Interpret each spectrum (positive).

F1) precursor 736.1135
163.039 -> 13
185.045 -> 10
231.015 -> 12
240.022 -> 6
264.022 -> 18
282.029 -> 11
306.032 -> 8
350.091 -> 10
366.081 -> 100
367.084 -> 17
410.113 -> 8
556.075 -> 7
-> Candidate ion formulas, none certain: C27H31NO21P+, score 0.13. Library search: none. Eluted at 1.7 min.

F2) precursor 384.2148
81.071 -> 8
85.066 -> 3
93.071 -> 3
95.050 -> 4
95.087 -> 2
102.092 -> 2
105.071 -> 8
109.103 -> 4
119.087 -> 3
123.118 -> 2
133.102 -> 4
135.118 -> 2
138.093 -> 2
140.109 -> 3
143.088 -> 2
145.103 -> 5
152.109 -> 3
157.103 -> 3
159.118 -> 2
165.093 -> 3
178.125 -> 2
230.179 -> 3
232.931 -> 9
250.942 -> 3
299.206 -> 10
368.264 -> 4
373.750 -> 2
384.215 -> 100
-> Ion formula probably C21H31NNaO4+. Another ion of the same compound would help confirm this. Eluted at 3.6 min.

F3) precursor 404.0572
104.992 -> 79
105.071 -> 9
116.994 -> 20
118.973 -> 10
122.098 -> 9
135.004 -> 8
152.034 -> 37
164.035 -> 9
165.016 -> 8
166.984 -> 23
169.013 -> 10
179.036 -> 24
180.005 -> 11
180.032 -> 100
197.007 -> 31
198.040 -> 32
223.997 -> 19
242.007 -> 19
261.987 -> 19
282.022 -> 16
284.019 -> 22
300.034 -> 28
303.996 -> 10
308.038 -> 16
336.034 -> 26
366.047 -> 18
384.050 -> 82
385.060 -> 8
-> Reads as siloxane background ion. A better scan would help confirm this. Confidence 0.93. Eluted at 0.8 min.

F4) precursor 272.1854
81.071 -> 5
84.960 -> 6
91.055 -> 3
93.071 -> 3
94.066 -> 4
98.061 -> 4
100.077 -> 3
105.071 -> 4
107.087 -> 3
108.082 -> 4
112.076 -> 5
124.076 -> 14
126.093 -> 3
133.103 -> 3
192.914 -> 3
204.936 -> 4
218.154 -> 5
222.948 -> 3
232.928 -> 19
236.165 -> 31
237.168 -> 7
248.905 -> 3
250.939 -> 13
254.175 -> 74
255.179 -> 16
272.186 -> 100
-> Ion formula probably C14H26NO4+. Confidence 0.83. Eluted at 2.4 min.
Peak formulas, by exact mass: 272.186 = C14H26NO4+ (precursor); 254.175 = C14H24NO3+; 236.165 = C14H22NO2+; 218.154 = C14H20NO+; 124.076 = C7H10NO+; 112.076 = C6H10NO+; 107.087 = C8H11+; 100.077 = C5H10NO+; 98.061 = C5H8NO+; 94.066 = C6H8N+; 93.071 = C7H9+; 91.055 = C7H7+; 81.071 = C6H9+

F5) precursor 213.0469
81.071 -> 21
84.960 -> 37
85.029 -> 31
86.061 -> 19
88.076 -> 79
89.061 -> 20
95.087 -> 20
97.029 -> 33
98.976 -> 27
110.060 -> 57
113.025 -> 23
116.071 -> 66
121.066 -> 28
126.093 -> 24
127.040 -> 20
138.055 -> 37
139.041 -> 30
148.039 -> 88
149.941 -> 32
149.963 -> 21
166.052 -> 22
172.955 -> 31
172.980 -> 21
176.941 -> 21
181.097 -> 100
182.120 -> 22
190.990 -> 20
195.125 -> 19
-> Low-mass fragments fit 138.055 C7H8NO2+, 116.071 C5H10NO2+, 88.076 C4H10NO+. No confident formula. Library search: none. Eluted at 0.6 min.

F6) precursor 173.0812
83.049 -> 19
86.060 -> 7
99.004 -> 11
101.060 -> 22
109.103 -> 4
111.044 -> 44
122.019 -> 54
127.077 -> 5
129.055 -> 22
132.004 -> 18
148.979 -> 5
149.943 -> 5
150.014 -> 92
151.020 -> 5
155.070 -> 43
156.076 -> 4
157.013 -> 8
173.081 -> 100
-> Ion formula C8H13O4+; adduct and structure open. Possibly formed in the source. Eluted at 2.3 min.

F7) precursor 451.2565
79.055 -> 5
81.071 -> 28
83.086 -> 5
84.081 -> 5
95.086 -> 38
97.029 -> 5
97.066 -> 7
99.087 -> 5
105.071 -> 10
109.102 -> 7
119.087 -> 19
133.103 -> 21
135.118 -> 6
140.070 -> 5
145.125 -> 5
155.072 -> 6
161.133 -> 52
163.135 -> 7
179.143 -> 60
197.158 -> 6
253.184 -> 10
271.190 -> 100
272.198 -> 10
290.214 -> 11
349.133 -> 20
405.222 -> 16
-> Low-mass fragments fit 161.133 C12H17+, 95.086 C7H11+. No confident formula. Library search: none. Eluted at 3.2 min.

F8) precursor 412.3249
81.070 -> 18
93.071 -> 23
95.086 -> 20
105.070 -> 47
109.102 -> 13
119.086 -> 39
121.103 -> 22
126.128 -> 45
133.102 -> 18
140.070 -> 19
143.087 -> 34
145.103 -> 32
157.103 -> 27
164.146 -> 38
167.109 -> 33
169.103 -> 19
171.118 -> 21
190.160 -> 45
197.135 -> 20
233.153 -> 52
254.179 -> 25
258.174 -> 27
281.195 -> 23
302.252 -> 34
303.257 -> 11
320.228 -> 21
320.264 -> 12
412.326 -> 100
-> Low-mass fragments fit 133.102 C10H13+, 126.128 C8H16N+, 119.086 C9H11+, 105.070 C8H9+, 95.086 C7H11+, 81.070 C6H9+. Candidate ion formulas, none certain: C24H46NO2S+, score 0.15. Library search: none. Eluted at 4.0 min.

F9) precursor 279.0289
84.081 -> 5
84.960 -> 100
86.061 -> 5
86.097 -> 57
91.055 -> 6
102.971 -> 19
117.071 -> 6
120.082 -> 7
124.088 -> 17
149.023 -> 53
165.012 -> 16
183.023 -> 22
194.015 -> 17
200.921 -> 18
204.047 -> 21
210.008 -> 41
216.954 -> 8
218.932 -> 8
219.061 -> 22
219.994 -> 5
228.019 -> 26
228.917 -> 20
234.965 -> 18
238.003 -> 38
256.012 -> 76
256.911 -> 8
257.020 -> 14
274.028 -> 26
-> Low-mass fragments fit 86.061 C4H8NO+, 84.081 C5H10N+. No confident formula. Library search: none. Eluted at 1.8 min.

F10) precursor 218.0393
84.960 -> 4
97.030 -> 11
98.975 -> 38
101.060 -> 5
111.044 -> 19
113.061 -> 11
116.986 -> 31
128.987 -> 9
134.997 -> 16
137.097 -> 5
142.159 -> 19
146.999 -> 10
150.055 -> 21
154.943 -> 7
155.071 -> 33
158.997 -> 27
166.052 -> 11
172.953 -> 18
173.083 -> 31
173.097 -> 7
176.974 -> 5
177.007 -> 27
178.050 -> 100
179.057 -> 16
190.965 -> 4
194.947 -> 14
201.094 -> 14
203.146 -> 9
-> No confident formula. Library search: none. Eluted at 2.4 min.

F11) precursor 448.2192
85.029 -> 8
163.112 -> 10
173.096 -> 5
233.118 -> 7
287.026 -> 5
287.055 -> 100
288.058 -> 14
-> Ion C20H34NO10+, likely [M+NH4]+ of C20H30O10; structure open. Much of the strong signal is not assigned to this ion. Eluted at 2.6 min.

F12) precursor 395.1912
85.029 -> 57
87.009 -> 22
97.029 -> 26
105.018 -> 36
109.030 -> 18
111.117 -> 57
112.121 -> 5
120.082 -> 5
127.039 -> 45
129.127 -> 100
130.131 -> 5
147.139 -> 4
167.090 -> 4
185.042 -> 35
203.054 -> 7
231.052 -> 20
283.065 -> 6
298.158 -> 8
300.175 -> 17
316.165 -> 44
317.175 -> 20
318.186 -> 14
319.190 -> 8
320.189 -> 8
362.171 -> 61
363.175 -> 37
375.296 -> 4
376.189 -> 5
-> Low-mass fragments fit 129.127 C8H17O+, 127.039 C6H7O3+, 111.117 C8H15+, 105.018 C3H5O4+, 97.029 C5H5O2+, 85.029 C4H5O2+. No confident formula. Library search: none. Eluted at 2.5 min.

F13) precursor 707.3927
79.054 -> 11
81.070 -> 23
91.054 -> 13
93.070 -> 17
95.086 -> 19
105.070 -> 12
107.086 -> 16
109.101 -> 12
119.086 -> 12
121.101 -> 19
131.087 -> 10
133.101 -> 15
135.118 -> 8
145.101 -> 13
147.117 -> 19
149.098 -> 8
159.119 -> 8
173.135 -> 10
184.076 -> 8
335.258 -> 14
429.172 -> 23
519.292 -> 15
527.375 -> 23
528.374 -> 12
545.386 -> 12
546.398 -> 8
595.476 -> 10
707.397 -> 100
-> Low-mass fragments fit 147.117 C11H15+, 145.101 C11H13+, 133.101 C10H13+, 121.101 C9H13+, 119.086 C9H11+, 109.101 C8H13+, 107.086 C8H11+, 105.070 C8H9+, 95.086 C7H11+, 93.070 C7H9+, 91.054 C7H7+, 81.070 C6H9+, 79.054 C6H7+. Candidate ion formulas, none certain: C45H55O7+, score 0.10. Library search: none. Eluted at 5.3 min.

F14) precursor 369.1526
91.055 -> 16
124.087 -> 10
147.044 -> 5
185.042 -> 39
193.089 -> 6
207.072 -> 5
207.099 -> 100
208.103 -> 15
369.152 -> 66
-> Ion C16H26NaO8+, likely [M+Na]+ of C16H26O8; structure open. Confidence 0.71. Eluted at 2.2 min.
Peak formulas, by exact mass: 369.152 = C16H26NaO8+ (precursor); 207.099 = C10H16NaO3+; 185.042 = C6H10NaO5+; 147.044 = C9H7O2+; 91.055 = C7H7+

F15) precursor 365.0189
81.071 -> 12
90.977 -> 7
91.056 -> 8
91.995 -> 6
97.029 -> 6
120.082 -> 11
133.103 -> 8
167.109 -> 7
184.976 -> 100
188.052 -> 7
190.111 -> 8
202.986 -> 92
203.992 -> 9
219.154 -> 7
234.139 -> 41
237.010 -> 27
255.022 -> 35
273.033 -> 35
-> Low-mass fragments fit 97.029 C5H5O2+, 81.071 C6H9+. No confident formula. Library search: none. Eluted at 1.6 min.

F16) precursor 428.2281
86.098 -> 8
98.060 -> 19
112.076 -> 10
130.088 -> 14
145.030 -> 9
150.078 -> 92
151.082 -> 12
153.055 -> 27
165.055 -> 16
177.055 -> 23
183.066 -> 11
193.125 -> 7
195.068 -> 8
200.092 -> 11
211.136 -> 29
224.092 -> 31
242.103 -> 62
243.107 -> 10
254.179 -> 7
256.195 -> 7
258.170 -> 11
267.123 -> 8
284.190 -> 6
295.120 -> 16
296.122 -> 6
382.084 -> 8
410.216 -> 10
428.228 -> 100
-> Mass differences fit H2O to 410.216. Low-mass fragments fit 153.055 C8H9O3+, 150.078 C6H8N5+, 112.076 C6H10NO+, 98.060 C5H8NO+. No confident formula. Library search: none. Eluted at 1.9 min.

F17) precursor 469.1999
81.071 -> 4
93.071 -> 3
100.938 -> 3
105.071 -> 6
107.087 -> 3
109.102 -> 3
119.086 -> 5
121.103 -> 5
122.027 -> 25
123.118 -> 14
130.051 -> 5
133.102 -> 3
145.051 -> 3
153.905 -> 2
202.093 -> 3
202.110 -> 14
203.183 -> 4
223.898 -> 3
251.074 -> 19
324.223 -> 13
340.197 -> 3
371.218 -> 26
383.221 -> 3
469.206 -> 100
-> Low-mass fragments fit 119.086 C9H11+, 93.071 C7H9+, 81.071 C6H9+. No confident formula. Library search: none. Eluted at 3.7 min.

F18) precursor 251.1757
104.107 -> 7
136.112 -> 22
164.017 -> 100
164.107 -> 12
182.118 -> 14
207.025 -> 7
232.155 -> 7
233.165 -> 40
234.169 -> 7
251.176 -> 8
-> Ion formula probably C14H23N2O2+. Much of the strong signal is not assigned to this ion. Eluted at 0.6 min.

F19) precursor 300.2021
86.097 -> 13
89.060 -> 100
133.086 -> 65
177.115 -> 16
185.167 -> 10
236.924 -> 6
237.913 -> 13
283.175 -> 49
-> [M+NH4]+ of C12H26O7, probably Hexaethylene glycol, OCCOCCOCCOCCOCCOCCO. A better scan would help confirm this. Confidence 0.74. Eluted at 1.5 min.
Peak formulas, by exact mass: 283.175 = C12H27O7+; 133.086 = C6H13O3+ (*CCOCCOCCO); 89.060 = C4H9O2+ (*CCOCCO)
Ranked candidates for C12H26O7 [M+NH4]+: Hexaethylene glycol, OCCOCCOCCOCCOCCOCCO (74%); other (26%)

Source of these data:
Organism or sample type: Zea mays
MS platform: Q-Exactive
Preparation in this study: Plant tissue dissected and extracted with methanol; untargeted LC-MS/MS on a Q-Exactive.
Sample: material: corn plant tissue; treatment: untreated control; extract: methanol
Study: Corn-Bacillus Interaction V
Accession: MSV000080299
